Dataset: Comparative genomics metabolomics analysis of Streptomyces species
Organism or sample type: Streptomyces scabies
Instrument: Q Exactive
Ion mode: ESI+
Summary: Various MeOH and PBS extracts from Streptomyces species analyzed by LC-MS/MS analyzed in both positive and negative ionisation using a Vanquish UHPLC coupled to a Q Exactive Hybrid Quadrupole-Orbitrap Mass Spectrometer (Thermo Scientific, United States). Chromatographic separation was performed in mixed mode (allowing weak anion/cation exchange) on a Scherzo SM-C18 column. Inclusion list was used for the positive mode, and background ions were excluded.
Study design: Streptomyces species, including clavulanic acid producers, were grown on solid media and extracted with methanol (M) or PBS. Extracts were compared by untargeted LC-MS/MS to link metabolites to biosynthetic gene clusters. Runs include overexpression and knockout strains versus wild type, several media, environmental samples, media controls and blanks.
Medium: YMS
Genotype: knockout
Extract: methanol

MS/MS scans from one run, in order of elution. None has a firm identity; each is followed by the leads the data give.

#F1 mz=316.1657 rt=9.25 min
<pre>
299.198/16.2
299.158/64.2
274.201/29.0
271.165/19.3
256.191/19.9
186.185/100.0
176.090/13.6
158.079/20.2
158.060/13.7 "C10H8NO+"
157.076/15.6 "C10H9N2+"
131.069/15.3
130.065/18.8 "C9H8N+"
109.102/22.2 "C8H13+"
107.086/13.8 "C8H11+"
95.086/34.8 "C7H11+"
87.056/29.5 "C3H7N2O+"
86.097/16.6 "C5H12N+"
81.070/21.6 "C6H9+"
</pre>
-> Best ion formula, uncertain: C17H22N3O3+. This ion alone may not settle the call. (p = 0.53)

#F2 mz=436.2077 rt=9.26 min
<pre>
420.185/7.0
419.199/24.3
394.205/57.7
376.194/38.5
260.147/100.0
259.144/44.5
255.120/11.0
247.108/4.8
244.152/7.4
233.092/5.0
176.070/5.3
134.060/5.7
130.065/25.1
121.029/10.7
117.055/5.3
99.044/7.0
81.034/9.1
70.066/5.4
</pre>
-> Low-mass fragments fit 130.065 C9H8N+, 117.055 C5H9O3+, 99.044 C5H7O2+. Often a marker: 130.065 (indole methylene); isomers are possible.

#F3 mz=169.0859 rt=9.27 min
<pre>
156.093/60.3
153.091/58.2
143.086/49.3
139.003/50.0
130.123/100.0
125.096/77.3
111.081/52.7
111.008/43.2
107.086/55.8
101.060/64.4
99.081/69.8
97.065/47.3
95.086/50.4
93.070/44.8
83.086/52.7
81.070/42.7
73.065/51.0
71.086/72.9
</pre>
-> Precursor loses CO2 to 125.096, C2H2O3 to 95.086, C3H2O3 to 83.086. Low-mass fragments fit 125.096 C8H13O+, 111.081 C7H11O+, 111.008 C5H3O3+, 107.086 C8H11+, 101.060 C5H9O2+, 99.081 C6H11O+, 97.065 C6H9O+, 95.086 C7H11+, 93.070 C7H9+, 83.086 C6H11+, 81.070 C6H9+.

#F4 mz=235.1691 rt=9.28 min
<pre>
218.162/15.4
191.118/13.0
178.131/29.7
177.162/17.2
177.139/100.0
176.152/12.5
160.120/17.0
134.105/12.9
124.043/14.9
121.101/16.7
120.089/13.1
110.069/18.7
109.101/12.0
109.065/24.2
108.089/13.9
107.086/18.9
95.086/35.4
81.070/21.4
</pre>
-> Likely formula C15H22O2 ([M+H]+, ion C15H23O2+). Some main peaks are unassigned, so the spectrum may be mixed.

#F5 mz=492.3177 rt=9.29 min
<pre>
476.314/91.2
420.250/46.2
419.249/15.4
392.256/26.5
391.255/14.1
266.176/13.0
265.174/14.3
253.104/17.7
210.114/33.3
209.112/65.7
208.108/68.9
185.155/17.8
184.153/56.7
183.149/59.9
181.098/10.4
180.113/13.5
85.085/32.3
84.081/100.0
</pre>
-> Low-mass fragments fit 84.081 C5H10N+. Often a marker: 84.081 (lysine or pipecolate immonium); isomers are possible.

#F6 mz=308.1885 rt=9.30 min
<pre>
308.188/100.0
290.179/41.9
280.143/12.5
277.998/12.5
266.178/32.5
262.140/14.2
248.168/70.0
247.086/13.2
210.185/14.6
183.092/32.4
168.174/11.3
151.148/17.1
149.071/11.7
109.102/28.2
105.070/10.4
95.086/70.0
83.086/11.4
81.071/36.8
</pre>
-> Ranked ion formulas (unconfirmed): C14H30NO4S+, score 0.85. If right, neutral C14H29NO4S, [M+H]+. Under C14H30NO4S+: assigned ions: 290.179 C14H28NO3S+, 266.178 C12H28NO3S+, 248.168 C12H26NO2S+, 210.185 C13H24NO+, 168.174 C11H22N+, 151.148 C11H19+, 109.102 C8H13+, 105.070 C8H9+, 95.086 C7H11+, 83.086 C6H11+, 81.071 C6H9+. Precursor loses H2O to 290.179, C2H2O to 266.178, C2H4O2 to 248.168.

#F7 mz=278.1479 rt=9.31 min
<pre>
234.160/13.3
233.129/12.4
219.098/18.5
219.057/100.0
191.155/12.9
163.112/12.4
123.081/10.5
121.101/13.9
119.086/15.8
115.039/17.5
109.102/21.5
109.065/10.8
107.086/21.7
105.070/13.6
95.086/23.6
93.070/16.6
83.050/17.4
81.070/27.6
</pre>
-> Low-mass fragments fit 163.112 C11H15O+, 123.081 C8H11O+, 121.101 C9H13+, 119.086 C9H11+, 115.039 C5H7O3+, 109.102 C8H13+, 109.065 C7H9O+, 107.086 C8H11+, 105.070 C8H9+, 95.086 C7H11+, 93.070 C7H9+, 83.050 C5H7O+, 81.070 C6H9+.

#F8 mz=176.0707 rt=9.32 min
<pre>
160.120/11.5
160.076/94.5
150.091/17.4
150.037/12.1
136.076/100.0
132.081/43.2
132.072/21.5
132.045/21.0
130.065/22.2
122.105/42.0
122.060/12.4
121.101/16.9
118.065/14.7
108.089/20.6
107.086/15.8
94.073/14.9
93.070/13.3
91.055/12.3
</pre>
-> Likely formula C10H9NO2 ([M+H]+, ion C10H10NO2+).
